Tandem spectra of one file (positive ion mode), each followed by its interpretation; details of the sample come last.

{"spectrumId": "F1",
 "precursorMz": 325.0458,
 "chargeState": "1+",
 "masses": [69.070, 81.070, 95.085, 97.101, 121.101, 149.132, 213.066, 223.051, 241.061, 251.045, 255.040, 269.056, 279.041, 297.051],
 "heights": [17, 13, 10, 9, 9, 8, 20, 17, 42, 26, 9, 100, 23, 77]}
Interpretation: Likely formula C16H8N2O6 ([M+H]+, ion C16H9N2O6+). tR 2.5 min.
Annotated peaks: 223.051 C13H7N2O2+; 241.061 C13H9N2O3+; 255.040 C13H7N2O4+; 269.056 C14H9N2O4+; 297.051 C15H9N2O5+

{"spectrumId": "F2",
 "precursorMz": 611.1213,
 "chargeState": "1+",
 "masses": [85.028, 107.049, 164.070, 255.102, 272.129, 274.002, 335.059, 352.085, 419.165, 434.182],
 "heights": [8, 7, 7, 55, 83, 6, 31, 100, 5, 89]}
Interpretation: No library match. No confident formula. Low-mass fragments fit 107.049 C7H7O+, 85.028 C4H5O2+. tR 2.7 min.

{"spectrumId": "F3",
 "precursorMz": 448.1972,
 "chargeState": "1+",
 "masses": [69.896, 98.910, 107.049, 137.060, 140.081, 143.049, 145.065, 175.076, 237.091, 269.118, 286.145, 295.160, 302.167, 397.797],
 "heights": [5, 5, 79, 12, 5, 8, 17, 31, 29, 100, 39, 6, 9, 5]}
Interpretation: [M+H]+ of C23H29NO8; a weak lead is COc1cc2c(cc1O)C(Cc1ccc(OC3OC(CO)C(O)C(O)C3O)cc1)NCC2 or something close to it. Class: Isoquinolines and derivatives. tR 2.8 min.
Annotated peaks: 107.049 C7H7O+; 137.060 C8H9O2+; 143.049 C10H7O+; 145.065 C10H9O+; 175.076 C11H11O2+; 237.091 C16H13O2+; 269.118 C17H17O3+; 286.145 C17H20NO3+

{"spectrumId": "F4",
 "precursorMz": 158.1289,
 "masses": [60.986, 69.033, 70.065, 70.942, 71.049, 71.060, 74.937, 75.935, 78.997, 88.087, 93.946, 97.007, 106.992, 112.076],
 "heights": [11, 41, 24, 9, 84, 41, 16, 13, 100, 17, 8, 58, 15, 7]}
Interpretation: Best ion formula, uncertain: C7H16N3O+. The call may need more than this one scan. tR 2.7 min.

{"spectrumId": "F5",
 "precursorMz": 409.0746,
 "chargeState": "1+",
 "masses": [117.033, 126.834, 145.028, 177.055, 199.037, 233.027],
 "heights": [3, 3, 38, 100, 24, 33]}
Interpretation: [M+Na]+ of C16H18O11, probably O-Feruloylgalactaric acid, COc1cc(C=CC(=O)OC(C(=O)O)C(O)C(O)C(O)C(=O)O)ccc1O. tR 2.7 min.
Candidates for C16H18O11 [M+Na]+, with the chance of each: 85% O-Feruloylgalactaric acid, COc1cc(C=CC(=O)OC(C(=O)O)C(O)C(O)C(O)C(=O)O)ccc1O; 15% none of these
Annotated peaks: 145.028 C9H5O2+; 177.055 C10H9O3+ feruloyl acylium; 199.037 C10H8NaO3+; 233.027 C6H10NaO8+

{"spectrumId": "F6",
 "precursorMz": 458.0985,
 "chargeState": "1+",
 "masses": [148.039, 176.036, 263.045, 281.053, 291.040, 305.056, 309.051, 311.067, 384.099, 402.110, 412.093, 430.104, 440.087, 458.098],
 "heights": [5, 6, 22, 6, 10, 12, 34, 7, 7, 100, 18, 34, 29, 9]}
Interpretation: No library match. No confident formula. Neutral losses: H2O to 440.087, CH2O2 to 412.093. tR 2.5 min.

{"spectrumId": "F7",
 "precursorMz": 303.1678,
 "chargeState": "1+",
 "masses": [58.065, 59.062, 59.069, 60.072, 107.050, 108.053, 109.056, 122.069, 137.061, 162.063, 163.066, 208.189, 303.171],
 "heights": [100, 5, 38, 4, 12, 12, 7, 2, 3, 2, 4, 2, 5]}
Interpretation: Best ion formula, uncertain: C17H23N2O3+. tR 2.7 min.
Annotated peaks: 58.065 C3H8N+; 107.050 C7H7O+; 303.171 precursor

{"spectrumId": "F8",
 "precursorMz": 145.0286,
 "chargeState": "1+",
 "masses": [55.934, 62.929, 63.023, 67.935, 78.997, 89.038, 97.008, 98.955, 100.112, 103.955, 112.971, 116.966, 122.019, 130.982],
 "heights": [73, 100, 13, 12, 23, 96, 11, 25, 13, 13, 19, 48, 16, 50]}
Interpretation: Best ion formula, uncertain: C9H5O2+. May be an in-source fragment. Much of the strong signal is not assigned to this ion. tR 2.7 min.

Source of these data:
Source: Piper
MS platform: Orbitrap ID-X
Preparation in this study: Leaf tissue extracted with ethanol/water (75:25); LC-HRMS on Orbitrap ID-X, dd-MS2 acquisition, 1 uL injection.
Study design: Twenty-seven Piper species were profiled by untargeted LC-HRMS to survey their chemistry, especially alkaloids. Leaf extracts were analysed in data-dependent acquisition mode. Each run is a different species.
Material: leaf
Extract: ethanol/water 75:25
Method: LC-HRMS Orbitrap ID-X, dd-MS2, 1 uL injection
Data set: Piper Plants LC-HRMS Screening
MassIVE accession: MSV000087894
